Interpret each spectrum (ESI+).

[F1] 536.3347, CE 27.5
60.082, 61 "C3H10N+"; 86.097, 317 "C5H12N+"; 125.000, 210 "C2H6O4P+"; 184.073, 999 "C5H15NO4P+"; 518.325, 50 "C26H49NO7P+ (H2O lost)"
Assignment: C26H51NO8P+; most likely C26H50NO8P as [M+H]+. No structure assigned. Likely class: Glycerophospholipids.

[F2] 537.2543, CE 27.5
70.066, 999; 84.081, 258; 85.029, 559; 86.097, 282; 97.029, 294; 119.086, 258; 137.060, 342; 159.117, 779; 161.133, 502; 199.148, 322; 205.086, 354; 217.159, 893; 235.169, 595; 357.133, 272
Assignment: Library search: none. Formula: undetermined. By mass alone: 161.133 C12H17+, 159.117 C12H15+, 137.060 C8H9O2+, 119.086 C9H11+, 97.029 C5H5O2+, 86.097 C5H12N+. Often a marker: 86.097 (leucine or isoleucine immonium); isomers are possible.

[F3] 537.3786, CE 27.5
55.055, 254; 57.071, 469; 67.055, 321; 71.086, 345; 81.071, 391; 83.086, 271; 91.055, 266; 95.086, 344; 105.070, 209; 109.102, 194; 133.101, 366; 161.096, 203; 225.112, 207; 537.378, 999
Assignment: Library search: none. Formula: undetermined. By mass alone: 133.101 C10H13+, 109.102 C8H13+, 105.070 C8H9+, 95.086 C7H11+, 91.055 C7H7+. Often a marker: 91.055 (benzyl or tropylium); isomers are possible.

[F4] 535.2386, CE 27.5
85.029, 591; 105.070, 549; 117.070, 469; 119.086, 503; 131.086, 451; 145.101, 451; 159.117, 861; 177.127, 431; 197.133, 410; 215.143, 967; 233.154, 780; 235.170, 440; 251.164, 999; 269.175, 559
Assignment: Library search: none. Formula: undetermined. By mass alone: 159.117 C12H15+, 145.101 C11H13+, 131.086 C10H11+, 119.086 C9H11+, 117.070 C9H9+, 105.070 C8H9+, 85.029 C4H5O2+.

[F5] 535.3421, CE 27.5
105.070, 425 "C8H9+"; 107.086, 259 "C8H11+"; 115.039, 258 "C5H7O3+"; 119.086, 353 "C9H11+"; 131.086, 285 "C10H11+"; 143.086, 399 "C11H11+"; 145.101, 367 "C11H13+"; 157.101, 417 "C12H13+"; 159.117, 315 "C12H15+"; 195.117, 262 "C15H15+"; 197.133, 626 "C15H17+"; 199.148, 999 "C15H19+"; 397.289, 338 "C30H37+"; 535.342, 730 "precursor"
Assignment: Ion formula probably C34H47O5+.

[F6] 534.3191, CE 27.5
60.082, 68 "C3H10N+"; 86.097, 333 "C5H12N+"; 104.107, 41 "C5H14NO+"; 125.000, 230 "C2H6O4P+"; 184.073, 999 "C5H15NO4P+"; 534.323, 41 "precursor"
Assignment: Likely the lipid PC 18:2 (C26H48NO8P, [M+H]+).

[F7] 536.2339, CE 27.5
86.097, 901; 97.029, 598 "C5H5O2+"; 99.045, 240 "C5H7O2+"; 105.070, 795 "C8H9+"; 120.081, 999; 133.101, 565 "C10H13+"; 161.096, 521 "C11H13O+"; 163.112, 327 "C11H15O+"; 179.107, 478 "C11H15O2+"; 189.091, 238 "C12H13O2+"; 239.139, 350; 288.059, 228; 293.138, 220 "C16H21O5+"; 351.144, 281
Assignment: Ion formula probably C23H38NO13+.

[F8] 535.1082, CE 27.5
69.034, 73 "C4H5O+"; 81.034, 81 "C5H5O+"; 85.029, 114 "C4H5O2+"; 87.008, 48 "C3H3O3+"; 97.029, 45 "C5H5O2+"; 109.029, 67 "C6H5O2+"; 127.039, 91 "C6H7O3+"; 153.018, 40 "C7H5O4+"; 159.029, 43 "C6H7O5+"; 287.055, 999 "C15H11O6+"
Assignment: [M+H]+ of C24H22O14; probably UNII-Y21Y84KXUM, O=C(O)CC(=O)OCC1OC(Oc2c(-c3ccc(O)cc3)oc3cc(O)cc(O)c3c2=O)C(O)C(O)C1O or a near isomer. Likely class: Flavonoids.
Ranked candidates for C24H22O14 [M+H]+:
- UNII-Y21Y84KXUM, O=C(O)CC(=O)OCC1OC(Oc2c(-c3ccc(O)cc3)oc3cc(O)cc(O)c3c2=O)C(O)C(O)C1O 0.75
- something else 0.25

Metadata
Source given for the study: Liriodendron chinense
Mass spectrometer: Q Exactive
Dataset: Reference metabolome of Liriodendron chinense, several tissues, redundant spectra removed
